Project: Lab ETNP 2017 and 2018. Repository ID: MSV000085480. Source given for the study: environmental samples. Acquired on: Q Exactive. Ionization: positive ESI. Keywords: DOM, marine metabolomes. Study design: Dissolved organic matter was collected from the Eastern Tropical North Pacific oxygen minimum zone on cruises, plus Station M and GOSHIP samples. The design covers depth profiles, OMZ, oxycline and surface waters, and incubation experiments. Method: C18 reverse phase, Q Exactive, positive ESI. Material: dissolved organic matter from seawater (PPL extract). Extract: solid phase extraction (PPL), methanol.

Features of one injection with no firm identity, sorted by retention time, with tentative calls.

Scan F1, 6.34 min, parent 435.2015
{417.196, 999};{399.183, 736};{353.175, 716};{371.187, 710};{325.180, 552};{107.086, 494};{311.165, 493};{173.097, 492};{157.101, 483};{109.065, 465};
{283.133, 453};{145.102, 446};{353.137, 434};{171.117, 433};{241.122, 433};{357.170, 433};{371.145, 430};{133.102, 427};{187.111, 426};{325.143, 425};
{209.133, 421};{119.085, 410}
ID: Likely formula C23H30O8 ([M+H]+, ion C23H31O8+).
Peak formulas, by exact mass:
357.170 C21H25O5+
353.175 C22H25O4+
325.180 C21H25O3+
325.143 C20H21O4+
311.165 C20H23O3+
283.133 C18H19O3+
241.122 C16H17O2+
209.133 C16H17+
187.111 C13H15O+
173.097 C12H13O+
171.117 C13H15+
157.101 C12H13+
145.102 C11H13+
133.102 C10H13+
119.085 C9H11+
109.065 C7H9O+
107.086 C8H11+

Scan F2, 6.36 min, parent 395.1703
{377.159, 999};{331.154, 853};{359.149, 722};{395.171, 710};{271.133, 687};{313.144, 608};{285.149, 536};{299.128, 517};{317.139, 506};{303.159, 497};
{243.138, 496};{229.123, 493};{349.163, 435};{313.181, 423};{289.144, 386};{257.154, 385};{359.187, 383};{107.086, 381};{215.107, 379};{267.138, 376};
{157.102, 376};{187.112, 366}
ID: Likely formula C20H26O8 ([M+H]+, ion C20H27O8+).
Peak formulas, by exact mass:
395.171 C20H27O8+ precursor
359.149 C20H23O6+
331.154 C19H23O5+
317.139 C18H21O5+
313.144 C19H21O4+
303.159 C18H23O4+
299.128 C18H19O4+
289.144 C17H21O4+
285.149 C18H21O3+
271.133 C17H19O3+
267.138 C18H19O2+
257.154 C17H21O2+
243.138 C16H19O2+
229.123 C15H17O2+
215.107 C14H15O2+
187.112 C13H15O+
157.102 C12H13+
107.086 C8H11+

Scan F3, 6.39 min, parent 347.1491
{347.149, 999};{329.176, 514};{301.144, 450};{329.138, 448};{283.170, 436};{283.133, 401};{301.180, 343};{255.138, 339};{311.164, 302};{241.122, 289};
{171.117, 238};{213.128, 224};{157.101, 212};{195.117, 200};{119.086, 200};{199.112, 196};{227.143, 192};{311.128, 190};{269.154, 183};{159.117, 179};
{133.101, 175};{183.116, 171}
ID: Likely formula C19H22O6 ([M+H]+, ion C19H23O6+).
Structure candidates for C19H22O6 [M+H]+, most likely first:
Gibberellic acid, C=C1CC23CC1(O)CCC2C12C=CC(O)C(C)(C(=O)O1)C2C3C(=O)O, p=9%
Ponalactone A, CC(C)C1OC(=O)C=C2C1=CC1OC(=O)C3(C)C(O)C4OC4C2(C)C13, p=6%
something else, p=85%
Peak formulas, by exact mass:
347.149 C19H23O6+ precursor
329.138 C19H21O5+
311.128 C19H19O4+
301.144 C18H21O4+
283.133 C18H19O3+
269.154 C18H21O2+
255.138 C17H19O2+
241.122 C16H17O2+
227.143 C16H19O+
213.128 C15H17O+
199.112 C14H15O+
195.117 C15H15+
183.116 C14H15+
171.117 C13H15+
159.117 C12H15+
157.101 C12H13+
133.101 C10H13+
119.086 C9H11+

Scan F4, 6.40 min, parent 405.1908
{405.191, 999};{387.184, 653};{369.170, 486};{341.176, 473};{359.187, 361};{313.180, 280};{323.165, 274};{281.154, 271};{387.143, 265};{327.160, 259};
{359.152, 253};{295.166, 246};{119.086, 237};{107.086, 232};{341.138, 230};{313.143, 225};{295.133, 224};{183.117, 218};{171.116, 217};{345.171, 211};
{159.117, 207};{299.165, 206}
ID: Likely formula C22H28O7 ([M+H]+, ion C22H29O7+).
Peak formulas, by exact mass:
405.191 C22H29O7+ precursor
369.170 C22H25O5+
359.187 C21H27O5+
341.176 C21H25O4+
341.138 C20H21O5+
327.160 C20H23O4+
323.165 C21H23O3+
313.180 C20H25O3+
313.143 C19H21O4+
299.165 C19H23O3+
295.133 C19H19O3+
281.154 C19H21O2+
183.117 C14H15+
171.116 C13H15+
159.117 C12H15+
119.086 C9H11+
107.086 C8H11+

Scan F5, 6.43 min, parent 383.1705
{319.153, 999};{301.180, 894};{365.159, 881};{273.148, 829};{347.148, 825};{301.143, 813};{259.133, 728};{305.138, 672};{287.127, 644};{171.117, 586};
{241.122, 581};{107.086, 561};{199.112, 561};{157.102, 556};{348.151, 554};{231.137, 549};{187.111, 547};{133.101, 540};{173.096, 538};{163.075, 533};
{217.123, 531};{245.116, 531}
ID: Likely formula C19H26O8 ([M+H]+, ion C19H27O8+).
Peak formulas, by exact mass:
365.159 C19H25O7+
347.148 C19H23O6+
305.138 C17H21O5+
301.143 C18H21O4+
287.127 C17H19O4+
273.148 C17H21O3+
259.133 C16H19O3+
241.122 C16H17O2+
217.123 C14H17O2+
199.112 C14H15O+
187.111 C13H15O+
173.096 C12H13O+
171.117 C13H15+
163.075 C10H11O2+
157.102 C12H13+
133.101 C10H13+
107.086 C8H11+

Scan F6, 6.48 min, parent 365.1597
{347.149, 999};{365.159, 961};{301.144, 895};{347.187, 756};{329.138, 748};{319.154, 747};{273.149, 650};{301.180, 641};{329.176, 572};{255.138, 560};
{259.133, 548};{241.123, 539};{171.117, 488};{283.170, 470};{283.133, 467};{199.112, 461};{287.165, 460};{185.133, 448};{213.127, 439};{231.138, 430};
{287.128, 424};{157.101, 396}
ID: Likely formula C19H24O7 ([M+H]+, ion C19H25O7+).
Peak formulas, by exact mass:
365.159 C19H25O7+ precursor
347.149 C19H23O6+
329.138 C19H21O5+
319.154 C18H23O5+
301.144 C18H21O4+
287.165 C18H23O3+
287.128 C17H19O4+
283.133 C18H19O3+
273.149 C17H21O3+
259.133 C16H19O3+
255.138 C17H19O2+
241.123 C16H17O2+
231.138 C15H19O2+
213.127 C15H17O+
199.112 C14H15O+
185.133 C14H17+
171.117 C13H15+
157.101 C12H13+

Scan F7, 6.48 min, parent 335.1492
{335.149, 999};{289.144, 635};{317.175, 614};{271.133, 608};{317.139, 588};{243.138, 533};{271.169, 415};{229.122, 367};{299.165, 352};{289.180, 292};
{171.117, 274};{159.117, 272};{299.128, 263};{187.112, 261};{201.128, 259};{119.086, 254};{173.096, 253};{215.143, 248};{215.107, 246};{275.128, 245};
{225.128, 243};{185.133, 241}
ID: Likely formula C18H22O6 ([M+H]+, ion C18H23O6+).
Peak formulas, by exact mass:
335.149 C18H23O6+ precursor
317.139 C18H21O5+
299.128 C18H19O4+
289.144 C17H21O4+
275.128 C16H19O4+
271.133 C17H19O3+
243.138 C16H19O2+
229.122 C15H17O2+
225.128 C16H17O+
215.143 C15H19O+
215.107 C14H15O2+
201.128 C14H17O+
187.112 C13H15O+
185.133 C14H17+
173.096 C12H13O+
171.117 C13H15+
159.117 C12H15+
119.086 C9H11+

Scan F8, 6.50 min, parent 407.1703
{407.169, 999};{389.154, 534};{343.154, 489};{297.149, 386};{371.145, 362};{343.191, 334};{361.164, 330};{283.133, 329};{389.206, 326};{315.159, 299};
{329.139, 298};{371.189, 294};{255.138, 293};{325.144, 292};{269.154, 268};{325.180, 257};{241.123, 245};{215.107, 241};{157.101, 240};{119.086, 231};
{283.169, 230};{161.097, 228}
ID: Likely formula C21H26O8 ([M+H]+, ion C21H27O8+).
Peak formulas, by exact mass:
407.169 C21H27O8+ precursor
361.164 C20H25O6+
343.154 C20H23O5+
329.139 C19H21O5+
325.144 C20H21O4+
315.159 C19H23O4+
297.149 C19H21O3+
283.169 C19H23O2+
283.133 C18H19O3+
269.154 C18H21O2+
255.138 C17H19O2+
241.123 C16H17O2+
215.107 C14H15O2+
161.097 C11H13O+
157.101 C12H13+
119.086 C9H11+

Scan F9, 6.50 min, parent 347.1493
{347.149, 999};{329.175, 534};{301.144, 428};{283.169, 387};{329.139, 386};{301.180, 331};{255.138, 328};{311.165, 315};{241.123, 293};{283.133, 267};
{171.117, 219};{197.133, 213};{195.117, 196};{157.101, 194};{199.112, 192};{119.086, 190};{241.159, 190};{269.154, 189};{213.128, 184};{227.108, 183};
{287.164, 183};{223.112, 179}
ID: Likely formula C19H22O6 ([M+H]+, ion C19H23O6+).
Structure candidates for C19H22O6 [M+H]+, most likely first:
Gibberellic acid, C=C1CC23CC1(O)CCC2C12C=CC(O)C(C)(C(=O)O1)C2C3C(=O)O, p=17%
Ponalactone A, CC(C)C1OC(=O)C=C2C1=CC1OC(=O)C3(C)C(O)C4OC4C2(C)C13, p=6%
something else, p=77%
Peak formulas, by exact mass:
347.149 C19H23O6+ precursor
329.139 C19H21O5+
301.144 C18H21O4+
283.133 C18H19O3+
269.154 C18H21O2+
255.138 C17H19O2+
241.159 C17H21O+
241.123 C16H17O2+
227.108 C15H15O2+
223.112 C16H15O+
213.128 C15H17O+
199.112 C14H15O+
197.133 C15H17+
195.117 C15H15+
171.117 C13H15+
157.101 C12H13+
119.086 C9H11+

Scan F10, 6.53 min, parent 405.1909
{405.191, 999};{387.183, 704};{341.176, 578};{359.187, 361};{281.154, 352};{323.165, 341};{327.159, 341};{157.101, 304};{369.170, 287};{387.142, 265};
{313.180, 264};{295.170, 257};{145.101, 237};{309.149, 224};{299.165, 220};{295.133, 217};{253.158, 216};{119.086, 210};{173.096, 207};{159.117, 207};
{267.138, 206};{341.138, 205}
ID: Likely formula C22H28O7 ([M+H]+, ion C22H29O7+).
Peak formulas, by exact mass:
405.191 C22H29O7+ precursor
369.170 C22H25O5+
341.176 C21H25O4+
341.138 C20H21O5+
327.159 C20H23O4+
323.165 C21H23O3+
313.180 C20H25O3+
309.149 C20H21O3+
299.165 C19H23O3+
295.170 C20H23O2+
295.133 C19H19O3+
281.154 C19H21O2+
267.138 C18H19O2+
253.158 C18H21O+
173.096 C12H13O+
159.117 C12H15+
157.101 C12H13+
145.101 C11H13+
119.086 C9H11+

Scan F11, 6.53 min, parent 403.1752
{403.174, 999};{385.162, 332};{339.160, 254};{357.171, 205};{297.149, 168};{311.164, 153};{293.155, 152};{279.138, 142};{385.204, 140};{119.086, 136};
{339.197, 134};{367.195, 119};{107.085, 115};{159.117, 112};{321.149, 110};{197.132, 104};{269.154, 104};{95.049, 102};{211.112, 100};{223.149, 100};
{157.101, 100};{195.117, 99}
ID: Likely formula C22H26O7 ([M+H]+, ion C22H27O7+).
Peak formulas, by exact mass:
403.174 C22H27O7+ precursor
357.171 C21H25O5+
339.160 C21H23O4+
321.149 C21H21O3+
311.164 C20H23O3+
297.149 C19H21O3+
279.138 C19H19O2+
269.154 C18H21O2+
223.149 C17H19+
211.112 C15H15O+
197.132 C15H17+
195.117 C15H15+
159.117 C12H15+
157.101 C12H13+
119.086 C9H11+
107.085 C8H11+
95.049 C6H7O+

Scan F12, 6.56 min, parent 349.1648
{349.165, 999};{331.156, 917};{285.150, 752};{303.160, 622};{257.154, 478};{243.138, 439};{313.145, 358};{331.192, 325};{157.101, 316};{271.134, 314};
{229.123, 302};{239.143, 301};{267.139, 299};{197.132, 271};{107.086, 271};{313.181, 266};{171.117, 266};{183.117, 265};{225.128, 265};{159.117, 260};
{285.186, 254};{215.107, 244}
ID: Likely formula C19H24O6 ([M+H]+, ion C19H25O6+).
Peak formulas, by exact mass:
349.165 C19H25O6+ precursor
313.145 C19H21O4+
267.139 C18H19O2+
257.154 C17H21O2+
243.138 C16H19O2+
239.143 C17H19O+
229.123 C15H17O2+
225.128 C16H17O+
215.107 C14H15O2+
197.132 C15H17+
183.117 C14H15+
171.117 C13H15+
159.117 C12H15+
157.101 C12H13+
107.086 C8H11+

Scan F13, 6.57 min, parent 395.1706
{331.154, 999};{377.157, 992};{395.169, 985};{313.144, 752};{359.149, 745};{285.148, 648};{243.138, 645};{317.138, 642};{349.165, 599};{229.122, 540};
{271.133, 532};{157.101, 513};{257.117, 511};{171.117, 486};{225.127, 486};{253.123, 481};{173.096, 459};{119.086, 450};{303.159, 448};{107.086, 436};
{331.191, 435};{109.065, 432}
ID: Likely formula C20H26O8 ([M+H]+, ion C20H27O8+).
Peak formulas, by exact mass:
395.169 C20H27O8+ precursor
359.149 C20H23O6+
349.165 C19H25O6+
331.154 C19H23O5+
317.138 C18H21O5+
313.144 C19H21O4+
303.159 C18H23O4+
285.148 C18H21O3+
271.133 C17H19O3+
257.117 C16H17O3+
253.123 C17H17O2+
243.138 C16H19O2+
229.122 C15H17O2+
225.127 C16H17O+
173.096 C12H13O+
171.117 C13H15+
157.101 C12H13+
119.086 C9H11+
109.065 C7H9O+
107.086 C8H11+

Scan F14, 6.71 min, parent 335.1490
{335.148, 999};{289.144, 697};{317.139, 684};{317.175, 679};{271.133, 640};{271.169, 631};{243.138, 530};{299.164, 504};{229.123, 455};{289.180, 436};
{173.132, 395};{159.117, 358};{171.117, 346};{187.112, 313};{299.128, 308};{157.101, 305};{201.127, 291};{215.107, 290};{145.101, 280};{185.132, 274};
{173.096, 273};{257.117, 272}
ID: Likely formula C18H22O6 ([M+H]+, ion C18H23O6+).
Peak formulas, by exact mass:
335.148 C18H23O6+ precursor
317.139 C18H21O5+
299.128 C18H19O4+
289.144 C17H21O4+
271.133 C17H19O3+
257.117 C16H17O3+
243.138 C16H19O2+
229.123 C15H17O2+
215.107 C14H15O2+
201.127 C14H17O+
187.112 C13H15O+
185.132 C14H17+
173.132 C13H17+
173.096 C12H13O+
171.117 C13H15+
159.117 C12H15+
157.101 C12H13+
145.101 C11H13+

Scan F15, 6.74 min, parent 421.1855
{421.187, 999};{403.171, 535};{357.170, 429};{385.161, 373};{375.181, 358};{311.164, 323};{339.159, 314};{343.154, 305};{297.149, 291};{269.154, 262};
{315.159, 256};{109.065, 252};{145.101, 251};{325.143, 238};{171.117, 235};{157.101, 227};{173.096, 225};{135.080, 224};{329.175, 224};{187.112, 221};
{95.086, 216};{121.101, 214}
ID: Likely formula C22H28O8 ([M+H]+, ion C22H29O8+).
Structure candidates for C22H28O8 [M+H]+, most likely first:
CC1CC12C(=O)C1=C(C(=O)C2O)C2(C)CCCC(C)(CC(=O)O)C2C(O)C1OC=O, p=10%
something else, p=90%
Peak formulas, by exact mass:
421.187 C22H29O8+ precursor
375.181 C21H27O6+
357.170 C21H25O5+
343.154 C20H23O5+
339.159 C21H23O4+
329.175 C20H25O4+
325.143 C20H21O4+
315.159 C19H23O4+
311.164 C20H23O3+
297.149 C19H21O3+
269.154 C18H21O2+
187.112 C13H15O+
173.096 C12H13O+
171.117 C13H15+
157.101 C12H13+
145.101 C11H13+
135.080 C9H11O+
121.101 C9H13+
109.065 C7H9O+
95.086 C7H11+

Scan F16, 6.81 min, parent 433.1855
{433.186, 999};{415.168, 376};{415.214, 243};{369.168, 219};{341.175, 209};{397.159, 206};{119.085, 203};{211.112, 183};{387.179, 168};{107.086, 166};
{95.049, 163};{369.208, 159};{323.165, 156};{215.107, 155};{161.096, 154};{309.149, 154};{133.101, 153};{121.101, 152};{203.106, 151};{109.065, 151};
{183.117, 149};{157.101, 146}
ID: Likely formula C23H28O8 ([M+H]+, ion C23H29O8+).
Peak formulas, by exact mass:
433.186 C23H29O8+ precursor
341.175 C21H25O4+
323.165 C21H23O3+
309.149 C20H21O3+
215.107 C14H15O2+
211.112 C15H15O+
203.106 C13H15O2+
183.117 C14H15+
161.096 C11H13O+
157.101 C12H13+
133.101 C10H13+
121.101 C9H13+
119.085 C9H11+
109.065 C7H9O+
107.086 C8H11+
95.049 C6H7O+

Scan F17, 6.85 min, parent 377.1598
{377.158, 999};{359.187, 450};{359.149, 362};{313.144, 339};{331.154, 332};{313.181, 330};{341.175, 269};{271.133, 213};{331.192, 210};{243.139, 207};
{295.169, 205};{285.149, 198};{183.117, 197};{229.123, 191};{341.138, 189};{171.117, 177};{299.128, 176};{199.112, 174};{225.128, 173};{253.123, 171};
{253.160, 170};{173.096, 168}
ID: Composition C20H25O7+; not identified further.
Peak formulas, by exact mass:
377.158 C20H25O7+ precursor
359.149 C20H23O6+
341.138 C20H21O5+
331.154 C19H23O5+
313.144 C19H21O4+
299.128 C18H19O4+
285.149 C18H21O3+
271.133 C17H19O3+
253.160 C18H21O+
253.123 C17H17O2+
243.139 C16H19O2+
229.123 C15H17O2+
225.128 C16H17O+
199.112 C14H15O+
183.117 C14H15+
173.096 C12H13O+
171.117 C13H15+

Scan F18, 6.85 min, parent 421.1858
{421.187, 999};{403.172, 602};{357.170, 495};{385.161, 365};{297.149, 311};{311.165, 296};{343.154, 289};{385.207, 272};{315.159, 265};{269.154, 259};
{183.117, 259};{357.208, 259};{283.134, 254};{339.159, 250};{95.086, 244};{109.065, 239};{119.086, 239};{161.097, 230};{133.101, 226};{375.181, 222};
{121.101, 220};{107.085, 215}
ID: Likely formula C22H28O8 ([M+H]+, ion C22H29O8+).
Peak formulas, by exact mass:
421.187 C22H29O8+ precursor
375.181 C21H27O6+
357.170 C21H25O5+
343.154 C20H23O5+
339.159 C21H23O4+
315.159 C19H23O4+
311.165 C20H23O3+
297.149 C19H21O3+
283.134 C18H19O3+
269.154 C18H21O2+
183.117 C14H15+
161.097 C11H13O+
133.101 C10H13+
121.101 C9H13+
119.086 C9H11+
109.065 C7H9O+
107.085 C8H11+
95.086 C7H11+

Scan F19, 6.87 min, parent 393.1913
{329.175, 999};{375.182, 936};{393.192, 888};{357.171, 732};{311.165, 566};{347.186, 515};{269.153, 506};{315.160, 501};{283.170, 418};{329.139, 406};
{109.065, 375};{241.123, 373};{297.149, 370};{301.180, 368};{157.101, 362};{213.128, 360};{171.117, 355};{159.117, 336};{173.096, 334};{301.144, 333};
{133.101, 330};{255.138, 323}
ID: Likely formula C21H28O7 ([M+H]+, ion C21H29O7+).
Peak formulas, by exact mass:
393.192 C21H29O7+ precursor
357.171 C21H25O5+
347.186 C20H27O5+
329.175 C20H25O4+
329.139 C19H21O5+
315.160 C19H23O4+
311.165 C20H23O3+
301.180 C19H25O3+
301.144 C18H21O4+
297.149 C19H21O3+
283.170 C19H23O2+
269.153 C18H21O2+
255.138 C17H19O2+
241.123 C16H17O2+
213.128 C15H17O+
173.096 C12H13O+
171.117 C13H15+
159.117 C12H15+
157.101 C12H13+
133.101 C10H13+
109.065 C7H9O+

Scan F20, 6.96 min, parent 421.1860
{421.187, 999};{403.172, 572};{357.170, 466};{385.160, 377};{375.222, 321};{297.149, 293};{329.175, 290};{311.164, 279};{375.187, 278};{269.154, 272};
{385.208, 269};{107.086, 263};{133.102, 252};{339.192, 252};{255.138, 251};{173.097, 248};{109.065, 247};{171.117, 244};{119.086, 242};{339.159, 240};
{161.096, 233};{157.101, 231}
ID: Ion formula probably C22H29O8+.
Peak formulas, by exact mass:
421.187 C22H29O8+ precursor
357.170 C21H25O5+
339.159 C21H23O4+
329.175 C20H25O4+
311.164 C20H23O3+
297.149 C19H21O3+
269.154 C18H21O2+
255.138 C17H19O2+
173.097 C12H13O+
171.117 C13H15+
161.096 C11H13O+
157.101 C12H13+
133.102 C10H13+
119.086 C9H11+
109.065 C7H9O+
107.086 C8H11+

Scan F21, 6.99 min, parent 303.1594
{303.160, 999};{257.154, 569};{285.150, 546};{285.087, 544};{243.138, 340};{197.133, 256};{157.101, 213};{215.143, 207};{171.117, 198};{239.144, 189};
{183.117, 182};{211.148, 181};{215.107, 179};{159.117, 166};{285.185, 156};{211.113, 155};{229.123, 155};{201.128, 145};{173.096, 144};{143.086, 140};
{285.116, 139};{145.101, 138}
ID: Ion formula probably C18H23O4+.
Peak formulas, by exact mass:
303.160 C18H23O4+ precursor
285.150 C18H21O3+
257.154 C17H21O2+
243.138 C16H19O2+
239.144 C17H19O+
229.123 C15H17O2+
215.143 C15H19O+
215.107 C14H15O2+
211.148 C16H19+
211.113 C15H15O+
201.128 C14H17O+
197.133 C15H17+
183.117 C14H15+
173.096 C12H13O+
171.117 C13H15+
159.117 C12H15+
157.101 C12H13+
145.101 C11H13+
143.086 C11H11+

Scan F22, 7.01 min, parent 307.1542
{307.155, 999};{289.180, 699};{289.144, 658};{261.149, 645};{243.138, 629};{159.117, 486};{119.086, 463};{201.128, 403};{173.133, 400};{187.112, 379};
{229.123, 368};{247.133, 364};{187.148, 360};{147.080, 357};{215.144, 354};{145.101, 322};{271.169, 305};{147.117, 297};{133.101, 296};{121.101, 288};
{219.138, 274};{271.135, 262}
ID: Likely formula C17H22O5 ([M+H]+, ion C17H23O5+).
Peak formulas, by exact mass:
307.155 C17H23O5+ precursor
289.144 C17H21O4+
261.149 C16H21O3+
247.133 C15H19O3+
243.138 C16H19O2+
229.123 C15H17O2+
219.138 C14H19O2+
215.144 C15H19O+
201.128 C14H17O+
187.148 C14H19+
187.112 C13H15O+
173.133 C13H17+
159.117 C12H15+
147.117 C11H15+
147.080 C10H11O+
145.101 C11H13+
133.101 C10H13+
121.101 C9H13+
119.086 C9H11+
